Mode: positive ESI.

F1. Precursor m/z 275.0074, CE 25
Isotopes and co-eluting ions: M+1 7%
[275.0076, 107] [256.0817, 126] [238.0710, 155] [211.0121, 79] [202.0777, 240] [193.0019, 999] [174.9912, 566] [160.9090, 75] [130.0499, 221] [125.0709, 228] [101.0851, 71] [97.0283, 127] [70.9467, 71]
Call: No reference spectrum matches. No confident formula. Low-mass fragments fit 97.0283 C5H5O2+. Retention 4.0 min.

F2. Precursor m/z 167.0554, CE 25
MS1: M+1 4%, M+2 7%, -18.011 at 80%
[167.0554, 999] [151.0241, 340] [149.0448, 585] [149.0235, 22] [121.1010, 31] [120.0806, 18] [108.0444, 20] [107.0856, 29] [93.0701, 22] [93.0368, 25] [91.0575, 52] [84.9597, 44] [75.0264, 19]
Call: Likely siloxane background ion. Retention 3.8 min.

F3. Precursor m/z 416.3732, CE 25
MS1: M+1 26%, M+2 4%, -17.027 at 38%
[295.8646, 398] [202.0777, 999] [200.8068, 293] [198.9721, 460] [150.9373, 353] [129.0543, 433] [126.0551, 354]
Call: Ion formula probably C24H50NO4+. Retention 4.0 min.

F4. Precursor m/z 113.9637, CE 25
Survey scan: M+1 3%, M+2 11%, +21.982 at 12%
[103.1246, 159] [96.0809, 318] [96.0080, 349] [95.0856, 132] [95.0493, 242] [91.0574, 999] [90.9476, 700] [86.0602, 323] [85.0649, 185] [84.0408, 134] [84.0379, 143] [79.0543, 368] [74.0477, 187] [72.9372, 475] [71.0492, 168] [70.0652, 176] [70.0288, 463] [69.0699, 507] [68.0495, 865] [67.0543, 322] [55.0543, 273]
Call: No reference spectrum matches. No confident formula. Retention 3.8 min.

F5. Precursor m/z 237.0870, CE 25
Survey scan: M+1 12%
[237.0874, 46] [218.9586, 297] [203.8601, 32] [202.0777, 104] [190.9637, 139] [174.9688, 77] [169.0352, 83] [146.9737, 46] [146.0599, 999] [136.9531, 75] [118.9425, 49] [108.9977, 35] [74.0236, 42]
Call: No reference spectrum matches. Ranked ion formulas (unconfirmed): C11H13N2O4+, score 0.43. Retention 3.9 min.

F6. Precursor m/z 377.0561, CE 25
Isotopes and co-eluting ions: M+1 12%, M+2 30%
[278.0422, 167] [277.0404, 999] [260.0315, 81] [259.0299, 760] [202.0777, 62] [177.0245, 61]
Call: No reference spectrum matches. Ranked ion formulas (unconfirmed): C14H18ClN2O6S+, score 0.12. Retention 4.0 min.

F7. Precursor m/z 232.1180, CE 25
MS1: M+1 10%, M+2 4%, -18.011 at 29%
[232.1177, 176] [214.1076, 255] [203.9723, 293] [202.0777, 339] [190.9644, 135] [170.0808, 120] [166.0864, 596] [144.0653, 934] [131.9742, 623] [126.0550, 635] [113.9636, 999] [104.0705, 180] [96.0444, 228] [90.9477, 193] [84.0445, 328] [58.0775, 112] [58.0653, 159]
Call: Ion formula probably C10H18NO5+. Retention 4.0 min.
Peak assignments: 58.0653 = C3H8N+; 84.0445 = C4H6NO+; 96.0444 = C5H6NO+; 104.0705 = C4H10NO2+; 126.0550 = C6H8NO2+; 144.0653 = C6H10NO3+; 166.0864 = C9H12NO2+; 170.0808 = C8H12NO3+; 214.1076 = C10H16NO4+; 232.1177 = C10H18NO5+ precursor
Possible structures for C10H19NO6 [M+H-H2O]+ (probability): CCCC(=O)NC1C(O)OC(CO)C(O)C1O (0.39); CCCC(=O)NC(C=O)C(O)C(O)C(O)CO (0.06); CC(C)C(=O)NC1C(O)OC(CO)C(O)C1O (in silico) (0.03); none of these (0.52)

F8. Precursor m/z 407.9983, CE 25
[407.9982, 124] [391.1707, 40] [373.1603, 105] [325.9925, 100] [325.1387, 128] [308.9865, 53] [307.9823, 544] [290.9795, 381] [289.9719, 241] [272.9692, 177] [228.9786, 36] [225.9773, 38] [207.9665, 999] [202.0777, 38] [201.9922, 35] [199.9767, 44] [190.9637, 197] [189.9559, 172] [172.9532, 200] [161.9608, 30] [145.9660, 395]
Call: Likely inorganic or metal-containing ion. Retention 4.0 min.

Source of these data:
Source: Homo sapiens
Acquired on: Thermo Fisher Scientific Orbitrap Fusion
Run details: extract: methanol; clinical group: maternal vitamin D deficient (25-D <20 ng/mL); material: infant stool; vitamin d status: Low; sample source: Infant Stool MS Ionization; chromatography: Reversed phase; Phenomenex Luna C18 (100 mm x 1 mm, 3-micron, 100 angstrom Pore)
Title: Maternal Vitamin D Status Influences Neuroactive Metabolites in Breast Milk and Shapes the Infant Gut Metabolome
